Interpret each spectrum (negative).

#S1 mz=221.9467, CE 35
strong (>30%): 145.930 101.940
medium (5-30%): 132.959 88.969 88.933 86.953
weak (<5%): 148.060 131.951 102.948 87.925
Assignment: Reads as inorganic or metal-containing ion. Observed at 5.8 min.

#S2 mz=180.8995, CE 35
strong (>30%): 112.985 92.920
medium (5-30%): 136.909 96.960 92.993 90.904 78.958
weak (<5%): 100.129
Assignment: Reads as inorganic or metal-containing ion. The spectrum may be mixed. Observed at 6.0 min.

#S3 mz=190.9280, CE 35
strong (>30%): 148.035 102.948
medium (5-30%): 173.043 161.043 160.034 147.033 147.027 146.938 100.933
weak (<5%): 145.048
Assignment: Reads as inorganic or metal-containing ion. This scan alone may not settle the call. The spectrum may be mixed. Observed at 6.0 min.

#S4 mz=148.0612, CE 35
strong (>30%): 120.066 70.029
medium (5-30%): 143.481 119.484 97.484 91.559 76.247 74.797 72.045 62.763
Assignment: Ion C5H10NO4-, likely [M-H]- of C5H11NO4; structure open. Observed at 6.1 min.
Possible structures for C5H11NO4 [M-H]- (probability): N-[1,3-dihydroxy-2-(hydroxymethyl)propan-2-yl]formamide, O=CNC(CO)(CO)CO (0.30) | N-(2,3,4-trihydroxybutyl)formamide, O=CNCC(O)C(O)CO (0.04) | N-(1,3,4-trihydroxybutan-2-yl)formamide, O=CNC(CO)C(O)CO (0.04) | not listed (0.62)
Assigned peaks: m/z 70.029 C3H4NO- (C2H6O3 lost) | m/z 72.045 C3H6NO- (C2H4O3 lost) | m/z 120.066 C4H10NO3- (CO lost)

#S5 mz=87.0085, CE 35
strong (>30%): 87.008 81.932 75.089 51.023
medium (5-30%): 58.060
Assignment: Tentative composition C3H3O3-. Much of the strong signal is not assigned to this ion. Observed at 5.9 min.

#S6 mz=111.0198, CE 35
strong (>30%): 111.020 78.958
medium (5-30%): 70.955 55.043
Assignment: Tentative composition C4H3N2O2-. Observed at 5.7 min.

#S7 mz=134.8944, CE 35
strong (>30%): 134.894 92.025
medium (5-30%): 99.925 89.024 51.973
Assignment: Reads as inorganic or metal-containing ion. This scan alone may not settle the call. The spectrum may be mixed. Observed at 5.8 min.

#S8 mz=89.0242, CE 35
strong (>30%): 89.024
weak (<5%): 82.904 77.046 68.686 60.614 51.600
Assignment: Tentative composition C3H5O3-. This scan alone may not settle the call. Observed at 5.8 min.

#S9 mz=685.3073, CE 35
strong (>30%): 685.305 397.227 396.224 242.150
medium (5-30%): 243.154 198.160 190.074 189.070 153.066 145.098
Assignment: Ion C29H46N7O10S-, likely [M-H]- of C29H47N7O10S; structure open. What was isolated is the M+1 isotope of that ion. Observed at 6.0 min.

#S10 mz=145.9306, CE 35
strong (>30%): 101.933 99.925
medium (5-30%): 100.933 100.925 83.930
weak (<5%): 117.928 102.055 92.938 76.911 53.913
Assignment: Reads as inorganic or metal-containing ion. Observed at 6.1 min.

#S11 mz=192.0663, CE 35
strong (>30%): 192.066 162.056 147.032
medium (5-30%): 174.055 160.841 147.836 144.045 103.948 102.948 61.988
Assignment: Ion formula C10H10NO3-; adduct and structure open. This scan alone may not settle the call. Observed at 5.7 min.
Assigned peaks: m/z 144.045 C9H6NO- (CH4O2 lost) | m/z 147.032 C8H5NO2-• | m/z 162.056 C9H8NO2- (CH2O lost) | m/z 174.055 C10H8NO2- (H2O lost) | m/z 192.066 C10H10NO3- precursor

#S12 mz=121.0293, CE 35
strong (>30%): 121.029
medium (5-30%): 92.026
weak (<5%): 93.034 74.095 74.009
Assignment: [M-H]- of C7H6O2; a weak lead is 4-hydroxybenzaldehyde, O=Cc1ccc(O)cc1 or something close to it. Observed at 5.9 min.
Possible structures for C7H6O2 [M-H]- (probability): 4-hydroxybenzaldehyde, O=Cc1ccc(O)cc1 (0.48) | 3-Hydroxybenzaldehyde, O=Cc1cccc(O)c1 (0.13) | 2-Hydroxybenzaldehyde, O=Cc1ccccc1O (0.11) | not listed (0.28)
Assigned peaks: m/z 92.026 C6H4O-• | m/z 93.034 C6H5O- (CO lost) | m/z 121.029 C7H5O2- precursor

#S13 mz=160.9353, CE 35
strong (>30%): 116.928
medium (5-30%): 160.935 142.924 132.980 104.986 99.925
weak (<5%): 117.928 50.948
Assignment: Reads as inorganic or metal-containing ion. Observed at 5.8 min.

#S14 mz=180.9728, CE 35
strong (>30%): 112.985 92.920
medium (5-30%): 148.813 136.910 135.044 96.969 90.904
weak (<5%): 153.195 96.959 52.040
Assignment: Reads as inorganic or metal-containing ion. The spectrum may be mixed. Observed at 6.0 min.

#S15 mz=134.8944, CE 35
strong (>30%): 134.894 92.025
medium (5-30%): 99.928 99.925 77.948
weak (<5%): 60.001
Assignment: Reads as inorganic or metal-containing ion. This scan alone may not settle the call. The spectrum may be mixed. Observed at 6.1 min.

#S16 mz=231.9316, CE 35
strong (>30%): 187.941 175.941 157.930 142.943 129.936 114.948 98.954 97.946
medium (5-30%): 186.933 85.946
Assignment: Reads as inorganic or metal-containing ion. Observed at 5.8 min.

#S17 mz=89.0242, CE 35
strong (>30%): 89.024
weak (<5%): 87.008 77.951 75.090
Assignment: Tentative composition C3H5O3-. Observed at 5.9 min.

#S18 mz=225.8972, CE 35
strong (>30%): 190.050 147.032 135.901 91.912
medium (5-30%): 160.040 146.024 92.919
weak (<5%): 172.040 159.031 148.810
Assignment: Reads as inorganic or metal-containing ion. Observed at 5.9 min.

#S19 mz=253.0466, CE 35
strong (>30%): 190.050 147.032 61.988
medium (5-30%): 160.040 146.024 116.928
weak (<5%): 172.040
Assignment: Ion formula C10H9N2O6-; adduct and structure open. Observed at 5.9 min.
Assigned peaks: m/z 147.032 C8H5NO2-• | m/z 160.040 C9H6NO2- (CH3NO4 lost)

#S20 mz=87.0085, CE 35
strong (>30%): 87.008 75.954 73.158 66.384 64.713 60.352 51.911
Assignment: Tentative composition C3H3O3-. May be an in-source fragment. Much of the strong signal is not assigned to this ion. Observed at 6.1 min.

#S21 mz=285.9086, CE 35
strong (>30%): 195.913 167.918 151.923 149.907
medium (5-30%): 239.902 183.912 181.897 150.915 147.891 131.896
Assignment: Reads as inorganic or metal-containing ion. Observed at 6.0 min.

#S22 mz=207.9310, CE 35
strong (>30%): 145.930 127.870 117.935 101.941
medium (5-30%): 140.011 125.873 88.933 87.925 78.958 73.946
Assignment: Reads as inorganic or metal-containing ion. Observed at 5.9 min.

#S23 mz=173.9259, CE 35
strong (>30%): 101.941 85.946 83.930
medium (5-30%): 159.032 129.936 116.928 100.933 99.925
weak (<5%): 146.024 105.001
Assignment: Reads as inorganic or metal-containing ion. Observed at 6.0 min.

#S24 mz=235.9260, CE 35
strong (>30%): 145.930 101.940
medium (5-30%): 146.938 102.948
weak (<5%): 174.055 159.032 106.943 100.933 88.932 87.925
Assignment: Reads as inorganic or metal-containing ion. Observed at 6.0 min.

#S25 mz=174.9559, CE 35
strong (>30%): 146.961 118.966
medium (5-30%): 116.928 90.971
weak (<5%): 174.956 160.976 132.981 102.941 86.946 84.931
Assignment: Probably not a sample metabolite as such: calcium adduct ion, CaC3H3O6-. Observed at 6.0 min.

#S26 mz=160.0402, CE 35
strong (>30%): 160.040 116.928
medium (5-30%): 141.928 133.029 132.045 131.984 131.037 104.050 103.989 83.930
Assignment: Ion C9H6NO2-, likely [M-H]- of C9H7NO2; structure open. Observed at 6.0 min.

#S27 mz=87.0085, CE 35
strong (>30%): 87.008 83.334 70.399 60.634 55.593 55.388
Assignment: Ion formula C3H3O3-; adduct and structure open. May be an in-source fragment. Much of the strong signal is not assigned to this ion. Observed at 5.8 min.

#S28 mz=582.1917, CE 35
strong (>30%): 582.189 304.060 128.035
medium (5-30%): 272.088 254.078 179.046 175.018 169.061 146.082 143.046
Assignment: Ion C21H36N5O10S2-, likely [M-H]- of C21H37N5O10S2; structure open. Observed at 6.0 min.
Assigned peaks: m/z 128.035 C5H6NO3- | m/z 143.046 C5H7N2O3- | m/z 146.082 C6H12NO3- | m/z 169.061 C7H9N2O3- | m/z 179.046 C8H7N2O3- | m/z 582.189 C21H36N5O10S2- precursor

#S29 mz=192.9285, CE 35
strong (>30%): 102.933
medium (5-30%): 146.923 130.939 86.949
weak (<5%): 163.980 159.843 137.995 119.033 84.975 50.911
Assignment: Reads as inorganic or metal-containing ion. Observed at 5.9 min.

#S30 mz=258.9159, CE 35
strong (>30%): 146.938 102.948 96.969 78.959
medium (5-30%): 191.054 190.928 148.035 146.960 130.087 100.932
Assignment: Reads as inorganic or metal-containing ion. The spectrum may be mixed. Observed at 6.0 min.

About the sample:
Sample origin: Homo sapiens
Instrument: Thermo Fusion Tribrid Orbitrap
Preparation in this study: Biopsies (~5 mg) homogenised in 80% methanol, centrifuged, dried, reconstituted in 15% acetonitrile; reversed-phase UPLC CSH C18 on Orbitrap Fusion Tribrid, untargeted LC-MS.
Treatment: none (non-IBD control)
Material: colon biopsy
Clinical group: non-IBD control
Sample metadata: sample source: Biopsy; factor: Control
Data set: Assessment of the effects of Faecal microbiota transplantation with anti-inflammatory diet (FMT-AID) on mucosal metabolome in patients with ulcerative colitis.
